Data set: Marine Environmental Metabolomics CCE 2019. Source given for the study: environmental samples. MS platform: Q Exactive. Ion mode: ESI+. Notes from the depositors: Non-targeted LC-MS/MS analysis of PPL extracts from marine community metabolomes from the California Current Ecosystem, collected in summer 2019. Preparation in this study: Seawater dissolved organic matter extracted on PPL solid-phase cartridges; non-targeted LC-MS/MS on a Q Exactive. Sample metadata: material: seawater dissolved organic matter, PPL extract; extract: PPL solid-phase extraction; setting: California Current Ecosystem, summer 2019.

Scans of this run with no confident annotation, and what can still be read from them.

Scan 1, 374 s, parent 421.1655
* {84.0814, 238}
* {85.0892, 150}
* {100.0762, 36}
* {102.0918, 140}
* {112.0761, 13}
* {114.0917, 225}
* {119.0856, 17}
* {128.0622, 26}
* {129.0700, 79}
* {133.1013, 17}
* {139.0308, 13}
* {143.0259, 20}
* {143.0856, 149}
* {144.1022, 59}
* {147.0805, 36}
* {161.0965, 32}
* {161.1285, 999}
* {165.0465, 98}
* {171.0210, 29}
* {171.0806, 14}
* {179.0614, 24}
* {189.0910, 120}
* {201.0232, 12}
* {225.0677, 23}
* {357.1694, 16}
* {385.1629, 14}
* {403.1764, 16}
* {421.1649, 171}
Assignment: Low-mass fragments fit 144.1022 C7H14NO2+, 143.0856 C11H11+, 129.0700 C10H9+, 114.0917 C6H12NO+, 102.0918 C5H12NO+, 84.0814 C5H10N+. Possible markers: 84.0814 (lysine or pipecolate immonium).

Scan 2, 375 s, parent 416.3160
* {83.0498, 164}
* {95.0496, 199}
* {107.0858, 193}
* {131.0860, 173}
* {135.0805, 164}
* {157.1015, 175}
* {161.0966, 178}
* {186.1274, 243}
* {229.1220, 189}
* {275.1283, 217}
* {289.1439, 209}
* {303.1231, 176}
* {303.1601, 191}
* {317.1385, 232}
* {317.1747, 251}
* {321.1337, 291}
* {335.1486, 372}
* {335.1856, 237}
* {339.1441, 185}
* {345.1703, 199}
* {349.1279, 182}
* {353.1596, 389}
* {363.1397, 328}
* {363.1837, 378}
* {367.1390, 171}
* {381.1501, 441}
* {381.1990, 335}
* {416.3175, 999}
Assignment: Tentative composition C26H42NO3+.

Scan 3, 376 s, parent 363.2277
* {81.0705, 70} C6H9+
* {95.0861, 181} C7H11+
* {105.0703, 999} C8H9+
* {107.0861, 70} C8H11+
* {109.1016, 275} C8H13+
* {118.0501, 130} C4H8NO3+
* {119.0858, 603} C9H11+
* {131.0857, 107} C10H11+
* {145.1012, 209}
* {157.1012, 80} C12H13+
* {159.1168, 76} C12H15+
* {163.1118, 74} C11H15O+
* {169.1012, 97} C13H13+
* {171.1170, 71} C13H15+
* {183.1168, 81} C14H15+
* {187.1483, 184} C14H19+
* {201.1638, 217} C15H21+
* {205.1586, 80} C14H21O+
* {211.1482, 168} C16H19+
* {229.1587, 407} C16H21O+
* {246.1853, 635} C16H24NO+
* {299.1282, 70}
* {299.1647, 121} C19H23O3+ (CH8N2O lost)
* {317.1754, 106} C19H25O4+ (CH6N2 lost)
* {327.1602, 99}
* {345.1330, 86}
* {345.1709, 183}
* {363.2284, 125} precursor
Assignment: C20H31N2O4+; most likely C20H30N2O4 as [M+H]+. No structure assigned.

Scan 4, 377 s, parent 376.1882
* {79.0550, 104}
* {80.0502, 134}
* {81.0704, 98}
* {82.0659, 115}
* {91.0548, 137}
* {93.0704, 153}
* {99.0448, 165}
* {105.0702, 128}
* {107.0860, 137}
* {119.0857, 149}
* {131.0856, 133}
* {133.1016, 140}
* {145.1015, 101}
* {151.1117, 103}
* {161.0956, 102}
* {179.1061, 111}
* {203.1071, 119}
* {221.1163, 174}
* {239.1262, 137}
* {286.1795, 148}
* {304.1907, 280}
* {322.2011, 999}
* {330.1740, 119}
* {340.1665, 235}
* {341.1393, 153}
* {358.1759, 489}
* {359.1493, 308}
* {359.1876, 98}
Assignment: Low-mass fragments fit 131.0856 C10H11+, 119.0857 C9H11+, 107.0860 C8H11+, 105.0702 C8H9+, 99.0448 C5H7O2+, 93.0704 C7H9+, 91.0548 C7H7+, 82.0659 C5H8N+, 81.0704 C6H9+, 80.0502 C5H6N+, 79.0550 C6H7+.

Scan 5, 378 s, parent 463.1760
* {84.0814, 26}
* {86.0606, 58} C4H8NO+
* {86.0970, 556} C5H12N+
* {117.1389, 16}
* {119.0859, 17}
* {128.0622, 28}
* {128.1072, 999} C7H14NO+
* {129.0103, 14}
* {129.0700, 75} C10H9+
* {133.1013, 13}
* {139.0311, 13}
* {139.1231, 13}
* {143.0259, 23}
* {143.0856, 147} C11H11+
* {147.0806, 31}
* {157.1336, 13}
* {159.1492, 894} C8H19N2O+
* {161.0962, 22}
* {165.0465, 100} C10H10Cl+
* {171.0204, 33}
* {171.0798, 13}
* {179.0618, 23}
* {189.0910, 87} C12H13O2+
* {201.0233, 13}
* {377.1772, 20}
* {419.1863, 754}
* {445.1660, 13}
* {463.1754, 56} precursor
Assignment: Tentative composition C21H33Cl2N2O5+.

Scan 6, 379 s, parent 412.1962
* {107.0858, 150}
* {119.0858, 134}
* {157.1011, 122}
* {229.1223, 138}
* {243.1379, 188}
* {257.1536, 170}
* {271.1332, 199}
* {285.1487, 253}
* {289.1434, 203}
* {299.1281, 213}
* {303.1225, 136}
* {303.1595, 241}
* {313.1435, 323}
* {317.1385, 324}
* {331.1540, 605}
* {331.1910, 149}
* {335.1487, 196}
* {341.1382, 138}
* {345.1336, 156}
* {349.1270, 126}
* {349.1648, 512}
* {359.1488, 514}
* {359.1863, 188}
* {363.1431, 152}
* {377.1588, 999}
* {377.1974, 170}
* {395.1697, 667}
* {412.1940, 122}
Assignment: C20H30NO8+; most likely C20H26O8 as [M+NH4]+. No structure assigned.

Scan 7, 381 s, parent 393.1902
* {85.0291, 294} C4H5O2+
* {93.0704, 419} C7H9+
* {105.0703, 358} C8H9+
* {107.0859, 942} C8H11+
* {109.1015, 381} C8H13+
* {119.0857, 342} C9H11+
* {123.0804, 337} C8H11O+
* {124.1123, 447}
* {135.0806, 790} C9H11O+
* {151.0756, 321} C9H11O2+
* {157.1011, 310} C12H13+
* {241.1223, 346} C16H17O2+
* {276.1955, 502}
* {301.1439, 314} C18H21O4+ (C3H8O3 lost)
* {304.2084, 456}
* {311.1641, 334}
* {315.1594, 297} C19H23O4+ (C2H6O3 lost)
* {326.2041, 999}
* {326.7055, 827}
* {329.1379, 331}
* {329.1748, 528}
* {344.6941, 296}
* {356.2151, 400}
* {357.1729, 366}
* {374.7051, 329}
* {375.1415, 419}
* {375.1852, 428}
* {393.1926, 524} precursor
Assignment: C21H29O7+; most likely C21H28O7 as [M+H]+. No structure assigned. This scan alone may not settle the call.

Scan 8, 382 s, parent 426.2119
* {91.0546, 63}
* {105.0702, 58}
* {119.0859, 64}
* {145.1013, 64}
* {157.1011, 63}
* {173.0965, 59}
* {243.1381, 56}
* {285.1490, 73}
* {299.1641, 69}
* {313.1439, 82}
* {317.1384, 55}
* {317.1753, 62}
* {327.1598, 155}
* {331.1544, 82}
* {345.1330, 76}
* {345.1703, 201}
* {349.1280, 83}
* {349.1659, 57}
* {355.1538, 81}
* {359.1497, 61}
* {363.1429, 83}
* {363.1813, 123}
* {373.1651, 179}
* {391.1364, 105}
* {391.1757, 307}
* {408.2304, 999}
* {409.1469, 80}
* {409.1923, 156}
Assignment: C21H32NO8+; most likely C21H28O8 as [M+NH4]+. No structure assigned.

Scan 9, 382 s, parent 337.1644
* {95.0860, 269} C7H11+
* {109.0651, 242} C7H9O+
* {119.0857, 270} C9H11+
* {135.0807, 276} C9H11O+
* {145.1013, 311}
* {149.0962, 251} C10H13O+
* {157.1011, 289} C12H13+
* {159.1167, 287} C12H15+
* {161.0965, 291} C11H13O+
* {171.1167, 324} C13H15+
* {173.0964, 282} C12H13O+
* {175.1118, 304} C12H15O+
* {185.1326, 278} C14H17+
* {189.0911, 246} C12H13O2+
* {199.1120, 238} C14H15O+
* {213.1278, 261} C15H17O+
* {217.1221, 317} C14H17O2+
* {227.1428, 359}
* {231.1378, 441} C15H19O2+
* {245.1536, 413} C16H21O2+ (C2H4O4 lost)
* {255.1381, 370} C17H19O2+ (CH6O4 lost)
* {259.1333, 317} C16H19O3+ (C2H6O3 lost)
* {273.1490, 791} C17H21O3+ (CH2O2 + H2O lost)
* {291.1595, 526} C17H23O4+ (CH2O2 lost)
* {301.1435, 512} C18H21O4+ (2 H2O lost)
* {319.1534, 999}
* {320.1551, 267}
* {337.1657, 954} precursor
Assignment: C18H25O6+; most likely C18H24O6 as [M+H]+. No structure assigned.

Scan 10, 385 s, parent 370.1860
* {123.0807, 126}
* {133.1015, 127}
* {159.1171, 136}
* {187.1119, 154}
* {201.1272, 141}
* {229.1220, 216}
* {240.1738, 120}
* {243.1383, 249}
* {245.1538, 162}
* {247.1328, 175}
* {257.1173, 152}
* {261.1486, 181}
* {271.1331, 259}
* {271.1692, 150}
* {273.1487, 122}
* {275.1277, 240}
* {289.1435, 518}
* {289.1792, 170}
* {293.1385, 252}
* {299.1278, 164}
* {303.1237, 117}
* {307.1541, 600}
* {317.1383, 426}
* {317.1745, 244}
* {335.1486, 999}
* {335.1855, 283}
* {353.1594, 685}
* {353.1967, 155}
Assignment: C18H28NO7+; most likely C18H24O7 as [M+NH4]+. No structure assigned.

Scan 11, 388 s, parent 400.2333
* {83.0498, 35}
* {125.0599, 129} C7H9O2+
* {129.0549, 40} C6H9O3+
* {133.1011, 36}
* {157.1012, 95} C12H13+
* {163.1118, 215} C11H15O+
* {173.1327, 66} C13H17+
* {181.1224, 999} C11H17O2+
* {203.1066, 64} C13H15O2+
* {223.1486, 35}
* {265.1593, 48} C19H21O+
* {269.1536, 61} C18H21O2+
* {273.1488, 37}
* {283.1689, 135}
* {287.1640, 41}
* {293.1536, 42}
* {301.1435, 52} C18H21O4+ (C2H13NO3 lost)
* {301.1801, 78} C19H25O3+ (CH9NO4 lost)
* {305.1383, 47}
* {311.1641, 106}
* {319.1544, 77} C18H23O5+ (C2H11NO2 lost)
* {329.1380, 39}
* {329.1753, 137} C20H25O4+ (H9NO3 lost)
* {337.1648, 56} C18H25O6+ (C2H9NO lost)
* {347.1485, 63}
* {347.1860, 111} C20H27O5+ (2 H2O + NH3 lost)
* {365.1595, 123}
* {383.1706, 49}
Assignment: Tentative composition C20H34NO7+. Another ion of the same compound would help confirm this.

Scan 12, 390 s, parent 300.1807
* {95.0861, 95} C7H11+
* {97.0653, 147} C6H9O+
* {107.0859, 106} C8H11+
* {111.0808, 50} C7H11O+
* {113.0601, 102} C6H9O2+
* {113.0964, 271} C7H13O+
* {123.0806, 62} C8H11O+
* {125.0963, 50} C8H13O+
* {129.0548, 41} C6H9O3+
* {135.1169, 38}
* {137.0965, 47} C9H13O+
* {139.0389, 38}
* {153.0911, 52} C9H13O2+
* {155.1067, 958} C9H15O2+
* {163.1117, 43} C11H15O+
* {165.0912, 52} C10H13O2+
* {177.1274, 45} C12H17O+
* {181.0861, 235} C10H13O3+
* {181.1220, 97} C11H17O2+
* {195.1381, 39}
* {205.1224, 94} C13H17O2+ (C2H9NO3 lost)
* {207.1018, 107} C12H15O3+ (C3H11NO2 lost)
* {219.1377, 56} C14H19O2+ (CH7NO3 lost)
* {223.1329, 394} C13H19O3+ (C2H7NO2 lost)
* {225.1121, 258} C12H17O4+ (C3H9NO lost)
* {247.1330, 102} C15H19O3+ (2 H2O + NH3 lost)
* {265.1434, 412} C15H21O4+ (H2O + NH3 lost)
* {283.1540, 999}
Assignment: C15H26NO5+; most likely C15H22O5 as [M+NH4]+. No structure assigned.

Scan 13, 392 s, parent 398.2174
* {85.0290, 63} C4H5O2+
* {91.0547, 88} C7H7+
* {93.0704, 85} C7H9+
* {95.0497, 55} C6H7O+
* {105.0703, 84} C8H9+
* {107.0859, 215} C8H11+
* {117.0701, 58} C9H9+
* {124.1123, 874}
* {135.0805, 999} C9H11O+
* {148.1120, 97}
* {150.1278, 420} C10H16N+
* {162.1277, 134} C11H16N+
* {163.1355, 127} C11H17N+•
* {176.1434, 348} C12H18N+
* {177.1511, 63}
* {216.1746, 122} C15H22N+
* {230.1904, 102} C16H24N+
* {258.1852, 293} C17H24NO+
* {276.1958, 666} C17H26NO2+
* {277.1989, 81}
* {317.1381, 65}
* {317.1747, 127}
* {335.1483, 63}
* {345.1694, 155}
* {363.1419, 81}
* {363.1806, 184} C20H27O6+ (H2O + NH3 lost)
* {381.1530, 74}
* {381.1913, 68} C20H29O7+ (NH3 lost)
Assignment: Tentative composition C20H32NO7+.

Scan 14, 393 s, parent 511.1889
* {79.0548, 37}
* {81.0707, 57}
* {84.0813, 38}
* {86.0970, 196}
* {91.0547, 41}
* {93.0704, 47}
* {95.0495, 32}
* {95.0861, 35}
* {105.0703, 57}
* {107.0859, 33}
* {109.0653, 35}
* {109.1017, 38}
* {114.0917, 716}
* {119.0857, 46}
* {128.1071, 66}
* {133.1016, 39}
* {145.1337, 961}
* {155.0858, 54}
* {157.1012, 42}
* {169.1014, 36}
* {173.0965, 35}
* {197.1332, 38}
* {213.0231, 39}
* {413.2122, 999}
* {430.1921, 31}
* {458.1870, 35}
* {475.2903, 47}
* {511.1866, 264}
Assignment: Low-mass fragments fit 155.0858 C12H11+, 145.1337 C7H17N2O+, 128.1071 C7H14NO+, 114.0917 C6H12NO+, 105.0703 C8H9+, 86.0970 C5H12N+. Possible markers: 86.0970 (leucine or isoleucine immonium).

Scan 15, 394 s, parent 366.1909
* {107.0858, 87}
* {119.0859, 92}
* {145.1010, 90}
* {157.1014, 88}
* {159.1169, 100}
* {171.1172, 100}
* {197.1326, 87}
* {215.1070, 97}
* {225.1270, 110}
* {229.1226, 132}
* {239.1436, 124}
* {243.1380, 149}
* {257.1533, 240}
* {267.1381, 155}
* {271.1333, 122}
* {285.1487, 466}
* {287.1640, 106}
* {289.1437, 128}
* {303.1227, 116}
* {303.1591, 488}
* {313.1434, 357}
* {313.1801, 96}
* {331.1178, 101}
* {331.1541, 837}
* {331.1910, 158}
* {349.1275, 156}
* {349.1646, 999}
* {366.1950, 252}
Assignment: C19H28NO6+; most likely C19H24O6 as [M+NH4]+. No structure assigned.

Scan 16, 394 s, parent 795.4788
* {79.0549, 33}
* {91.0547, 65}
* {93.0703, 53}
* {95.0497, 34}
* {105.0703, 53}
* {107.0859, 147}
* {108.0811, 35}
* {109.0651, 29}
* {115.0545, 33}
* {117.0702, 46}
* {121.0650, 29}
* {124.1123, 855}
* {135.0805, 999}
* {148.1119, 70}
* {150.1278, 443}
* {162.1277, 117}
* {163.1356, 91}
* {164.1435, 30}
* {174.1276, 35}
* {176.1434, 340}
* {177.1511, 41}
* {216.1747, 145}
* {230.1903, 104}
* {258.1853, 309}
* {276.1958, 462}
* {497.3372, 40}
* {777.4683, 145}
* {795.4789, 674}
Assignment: Low-mass fragments fit 150.1278 C10H16N+, 135.0805 C9H11O+, 124.1123 C8H14N+, 107.0859 C8H11+, 105.0703 C8H9+, 93.0703 C7H9+, 91.0547 C7H7+.

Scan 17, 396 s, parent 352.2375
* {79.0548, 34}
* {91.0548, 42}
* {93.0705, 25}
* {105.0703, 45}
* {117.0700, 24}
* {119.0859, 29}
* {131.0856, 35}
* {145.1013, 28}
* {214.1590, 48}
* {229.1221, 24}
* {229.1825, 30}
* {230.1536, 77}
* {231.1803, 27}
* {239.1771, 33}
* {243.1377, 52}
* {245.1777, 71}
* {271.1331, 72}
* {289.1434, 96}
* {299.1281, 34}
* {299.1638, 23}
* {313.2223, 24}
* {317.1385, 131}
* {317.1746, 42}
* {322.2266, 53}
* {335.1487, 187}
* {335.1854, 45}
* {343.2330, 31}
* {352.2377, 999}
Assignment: Probably not a sample metabolite as such: calcium adduct ion, CaC15H38NO5+.

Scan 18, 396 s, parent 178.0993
* {79.0547, 53} C6H7+ (C2H10ClNO lost)
* {81.0705, 50} C6H9+ (C2H8ClNO lost)
* {83.0498, 33} C5H7O+ (C3H10ClN lost)
* {83.0862, 490} C6H11+ (C2H6ClNO lost)
* {84.0817, 24}
* {86.0607, 117} C4H8NO+ (C4H9Cl lost)
* {88.0222, 22}
* {88.0763, 12}
* {91.0549, 143}
* {95.0862, 18}
* {97.1017, 822} C7H13+ (CH4ClNO lost)
* {100.0764, 63} C5H10NO+ (C3H7Cl lost)
* {100.1126, 124} C6H14N+ (C2H3ClO lost)
* {107.0860, 127}
* {119.0495, 37}
* {119.0858, 96}
* {124.1124, 21}
* {125.0964, 342}
* {132.0804, 12}
* {132.0892, 12}
* {133.1015, 34}
* {136.0759, 37}
* {136.1120, 24}
* {142.1229, 110} C8H16NO+ (HCl lost)
* {150.0918, 19}
* {160.0754, 25}
* {163.0992, 19}
* {178.0997, 999} precursor
Assignment: Tentatively 8-chlorooctanamide, NC(=O)CCCCCCCCl (C8H16ClNO, [M+H]+).
Possible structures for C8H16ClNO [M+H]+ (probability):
8-chlorooctanamide, NC(=O)CCCCCCCCl, p=63%
none of these, p=37%

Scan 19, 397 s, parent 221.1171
* {83.0498, 114} C5H7O+
* {85.0290, 292} C4H5O2+
* {91.0548, 25}
* {105.0703, 51} C8H9+
* {107.0860, 28}
* {109.0650, 20}
* {119.0858, 49} C9H11+
* {121.0286, 636} C7H5O2+
* {133.0649, 23}
* {133.1013, 81}
* {135.0806, 19}
* {137.0599, 44} C8H9O2+ (C5H8O lost)
* {137.0962, 202} C9H13O+ (C4H4O2 lost)
* {146.0726, 26}
* {147.0806, 28}
* {147.1168, 47} C11H15+ (C2H2O3 lost)
* {157.1015, 30}
* {161.0606, 26}
* {161.0962, 847} C11H13O+ (C2H4O2 lost)
* {161.1316, 24}
* {163.0754, 125} C10H11O2+ (C3H6O lost)
* {165.0547, 448} C9H9O3+ (C4H8 lost)
* {175.1118, 99} C12H15O+ (CH2O2 lost)
* {179.1067, 35}
* {189.0547, 999}
* {193.1223, 20}
* {203.1067, 412} C13H15O2+ (H2O lost)
* {221.1167, 247} precursor
Assignment: C13H17O3+; most likely C13H16O3 as [M+H]+. No structure assigned.
